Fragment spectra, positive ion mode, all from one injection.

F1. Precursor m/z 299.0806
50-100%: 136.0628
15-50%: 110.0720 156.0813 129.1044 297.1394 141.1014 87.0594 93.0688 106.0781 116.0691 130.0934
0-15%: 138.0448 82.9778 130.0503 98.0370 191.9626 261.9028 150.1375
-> By mass alone: 156.0813 C11H10N+, 130.0503 C5H8NO3+. Tentative formulas, best first: C11H15N4O4S+ (50% of fragment height). tR 2.9 min.

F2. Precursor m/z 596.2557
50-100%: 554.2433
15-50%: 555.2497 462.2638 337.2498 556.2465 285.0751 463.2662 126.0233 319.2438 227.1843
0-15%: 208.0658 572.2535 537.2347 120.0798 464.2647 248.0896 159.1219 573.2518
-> Ion formula probably C26H46NO10S2+. tR 4.4 min.
Annotated peaks: 554.2433 C24H44NO9S2+ loss of C2H2O; 120.0798 C8H10N+
Possible structures for C26H45NO10S2 [M+H]+ (probability): 3-Sulfocholyltaurine, CC(CCC(=O)NCCS(=O)(=O)O)C1CCC2C3C(O)CC4CC(OS(=O)(=O)O)CCC4(C)C3CC(O)C12C: 15%; CC(CCC(=O)NCCS(=O)(=O)O)C1CCC2C3C(OS(=O)(=O)O)C(O)C4CC(O)CCC4(C)C3CCC12C: 4%; not listed: 81%

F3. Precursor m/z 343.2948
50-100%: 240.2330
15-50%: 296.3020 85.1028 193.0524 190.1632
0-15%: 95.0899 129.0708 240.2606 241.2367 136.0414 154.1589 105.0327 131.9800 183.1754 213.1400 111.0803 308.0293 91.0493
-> Composition C19H39N2O3+; not identified further. Much of the strong signal is not assigned to this ion. tR 5.5 min.

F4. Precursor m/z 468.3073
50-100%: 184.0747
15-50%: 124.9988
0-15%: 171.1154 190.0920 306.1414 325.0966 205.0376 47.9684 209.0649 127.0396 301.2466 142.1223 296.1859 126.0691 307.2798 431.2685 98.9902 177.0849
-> Ion formula probably C22H47NO7P+. tR 6.1 min.
Annotated peaks: 184.0747 C12H10NO+; 142.1223 C8H16NO+; 127.0396 C6H7O3+; 124.9988 C2H6O4P+

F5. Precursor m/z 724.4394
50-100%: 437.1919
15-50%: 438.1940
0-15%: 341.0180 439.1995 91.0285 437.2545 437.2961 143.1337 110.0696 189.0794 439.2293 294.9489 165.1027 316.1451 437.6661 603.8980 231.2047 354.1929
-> By mass alone: 91.0285 C5H3N2+. tR 6.2 min.

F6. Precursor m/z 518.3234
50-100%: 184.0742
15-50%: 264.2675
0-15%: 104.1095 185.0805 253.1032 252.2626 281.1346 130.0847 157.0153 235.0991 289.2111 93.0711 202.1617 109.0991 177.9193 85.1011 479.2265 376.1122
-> A weak lead: LPC 18:3, C26H48NO7P, [M+H]+. tR 6.3 min.
Annotated peaks: 264.2675 C18H34N+; 184.0742 C5H15NO4P+; 85.1011 C6H13+

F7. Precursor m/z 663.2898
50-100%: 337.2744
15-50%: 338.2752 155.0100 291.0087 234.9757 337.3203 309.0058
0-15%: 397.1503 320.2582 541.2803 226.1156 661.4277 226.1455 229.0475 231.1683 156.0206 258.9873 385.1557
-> Not annotated. tR 6.5 min.

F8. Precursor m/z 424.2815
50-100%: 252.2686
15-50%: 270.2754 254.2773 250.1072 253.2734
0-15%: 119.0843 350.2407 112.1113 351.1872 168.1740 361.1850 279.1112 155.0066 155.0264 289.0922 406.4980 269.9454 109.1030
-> Likely the lipid LPE O-15:1 (C20H42NO6P, [M+H]+). tR 6.7 min.

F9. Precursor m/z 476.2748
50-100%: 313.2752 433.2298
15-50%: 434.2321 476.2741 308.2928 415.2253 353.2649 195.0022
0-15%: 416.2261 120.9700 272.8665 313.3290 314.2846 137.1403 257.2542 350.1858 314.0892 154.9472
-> A weak lead: LPE 16:0, C21H44NO7P, [M+Na]+. tR 6.8 min.

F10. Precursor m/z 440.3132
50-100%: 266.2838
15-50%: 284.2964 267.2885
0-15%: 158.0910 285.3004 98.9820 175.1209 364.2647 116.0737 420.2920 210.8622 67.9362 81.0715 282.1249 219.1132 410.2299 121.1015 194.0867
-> Ion formula probably C21H47NO6P+. tR 6.9 min.
Annotated peaks: 284.2964 C18H38NO+; 266.2838 C18H36N+; 219.1132 C10H20O3P+; 121.1015 C9H13+

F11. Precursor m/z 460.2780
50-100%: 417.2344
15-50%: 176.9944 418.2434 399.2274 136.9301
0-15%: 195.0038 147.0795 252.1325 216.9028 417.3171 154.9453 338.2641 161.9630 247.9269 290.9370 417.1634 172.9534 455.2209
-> Ion formula probably C21H44NNaO6P+. tR 7.0 min.

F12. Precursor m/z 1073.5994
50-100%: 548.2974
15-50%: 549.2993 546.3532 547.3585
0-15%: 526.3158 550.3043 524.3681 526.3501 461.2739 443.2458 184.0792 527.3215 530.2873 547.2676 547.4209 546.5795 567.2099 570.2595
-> Composition C48H96N2NaO18P2+; not identified further. Another ion of the same compound would help confirm this. Much of the strong signal is not assigned to this ion. tR 7.4 min.

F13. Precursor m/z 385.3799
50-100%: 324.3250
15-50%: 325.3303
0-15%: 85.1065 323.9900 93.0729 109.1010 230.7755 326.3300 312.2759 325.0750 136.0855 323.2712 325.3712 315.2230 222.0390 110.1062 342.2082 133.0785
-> By mass alone: 109.1010 C8H13+. Tentative formulas, best first: C23H49N2O2+ (37% of fragment height). tR 7.7 min.

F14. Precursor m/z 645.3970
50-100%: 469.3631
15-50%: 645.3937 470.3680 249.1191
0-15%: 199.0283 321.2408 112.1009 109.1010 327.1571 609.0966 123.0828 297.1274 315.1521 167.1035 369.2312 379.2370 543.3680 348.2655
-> Ion formula probably C35H58NaO9+. tR 7.8 min.
Annotated peaks: 645.3937 C35H58NaO9+ precursor; 469.3631 C29H50NaO3+; 297.1274 C22H17O+; 167.1035 C8H16NaO2+; 109.1010 C8H13+

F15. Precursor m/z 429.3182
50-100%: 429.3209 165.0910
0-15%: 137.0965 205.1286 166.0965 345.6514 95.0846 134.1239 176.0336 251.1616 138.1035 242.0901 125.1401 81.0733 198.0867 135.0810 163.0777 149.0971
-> By mass alone: 149.0971 C10H13O+, 137.0965 C9H13O+, 135.0810 C9H11O+, 95.0846 C7H11+. tR 7.8 min.

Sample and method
Species: Mus musculus
Acquired on: maXis
Preparation in this study: Tissue and swab extracts in ethanol-water (9:1) or methanol-water (1:1) with sulfa drug internal standards; reverse phase C18 LC-MS, ESI positive, maXis impact HD QTOF.
This injection: health: healthy; method: extraction methanol-water (1:1); C18 positive ESI; extract: methanol-water (1:1); sex: female; genotype: germ free
Dataset: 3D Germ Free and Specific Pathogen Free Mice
Tags: mouse
